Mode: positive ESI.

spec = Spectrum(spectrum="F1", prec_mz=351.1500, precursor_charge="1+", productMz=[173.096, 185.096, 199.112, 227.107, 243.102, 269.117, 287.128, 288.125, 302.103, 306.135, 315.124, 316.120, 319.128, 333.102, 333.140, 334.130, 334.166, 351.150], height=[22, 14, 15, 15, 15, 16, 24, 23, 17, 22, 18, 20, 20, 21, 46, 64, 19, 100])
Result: Neutral losses: H2O to 333.140. RT = 3.6 min

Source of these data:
Source given for the study: environmental samples
Mass spectrometer: Q Exactive
Preparation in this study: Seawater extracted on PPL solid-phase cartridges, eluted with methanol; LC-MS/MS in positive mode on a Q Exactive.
Extract: PPL solid-phase extraction
Method: positive mode
Material: seawater dissolved organic matter
Data set: Marine DOM Hawaii K-Bay Survey
